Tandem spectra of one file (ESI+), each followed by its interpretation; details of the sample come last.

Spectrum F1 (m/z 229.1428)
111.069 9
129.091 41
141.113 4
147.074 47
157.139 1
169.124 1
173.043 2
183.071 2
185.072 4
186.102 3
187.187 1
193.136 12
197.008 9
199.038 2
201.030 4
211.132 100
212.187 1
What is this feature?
Ion formula probably C12H21O4+. A better scan would help confirm this. Confidence 0.72. RT 595 s.
Peaks: 129.091 = C7H13O2+; 211.132 = C12H19O3+

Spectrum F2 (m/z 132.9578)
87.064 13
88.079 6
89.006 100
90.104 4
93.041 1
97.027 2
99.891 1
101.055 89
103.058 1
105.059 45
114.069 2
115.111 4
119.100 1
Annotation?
Likely inorganic or metal-containing ion. A better scan would help confirm this. Confidence 0.67. RT 595 s.

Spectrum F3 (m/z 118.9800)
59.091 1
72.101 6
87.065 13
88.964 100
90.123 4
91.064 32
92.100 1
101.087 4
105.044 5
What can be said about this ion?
Likely inorganic or metal-containing ion. A better scan would help confirm this. Confidence 0.78. RT 596 s.

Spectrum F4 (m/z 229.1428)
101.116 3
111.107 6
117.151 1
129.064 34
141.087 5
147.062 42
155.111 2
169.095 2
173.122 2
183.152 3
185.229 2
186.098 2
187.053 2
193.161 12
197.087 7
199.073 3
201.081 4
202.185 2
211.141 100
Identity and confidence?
Ion formula probably C12H21O4+. A better scan would help confirm this. Some main peaks are unassigned, so the spectrum may be mixed. RT 596 s.

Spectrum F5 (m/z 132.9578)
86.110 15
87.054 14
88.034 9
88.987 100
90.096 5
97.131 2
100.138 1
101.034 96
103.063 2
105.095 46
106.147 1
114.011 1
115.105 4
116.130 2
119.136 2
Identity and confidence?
Likely inorganic or metal-containing ion. A better scan would help confirm this. Confidence 0.75. RT 597 s.

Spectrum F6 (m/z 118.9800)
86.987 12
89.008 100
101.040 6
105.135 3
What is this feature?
Likely inorganic or metal-containing ion. A better scan would help confirm this. Confidence 0.78. RT 597 s.

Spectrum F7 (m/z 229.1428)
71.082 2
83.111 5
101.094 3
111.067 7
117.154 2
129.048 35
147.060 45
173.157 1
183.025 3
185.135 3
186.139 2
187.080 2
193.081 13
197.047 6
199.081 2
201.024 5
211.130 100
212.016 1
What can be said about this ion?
Composition C12H21O4+; not identified further. A better scan would help confirm this. RT 597 s.

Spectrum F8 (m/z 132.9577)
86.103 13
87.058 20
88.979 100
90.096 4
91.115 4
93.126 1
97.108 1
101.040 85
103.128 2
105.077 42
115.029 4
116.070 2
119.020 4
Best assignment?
Likely inorganic or metal-containing ion. A better scan would help confirm this. Confidence 0.77. RT 598 s.

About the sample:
Species: Homo sapiens
Instrument: LTQ Orbitrap Velos (Thermo Scientific)
Material: maternal plasma
Project: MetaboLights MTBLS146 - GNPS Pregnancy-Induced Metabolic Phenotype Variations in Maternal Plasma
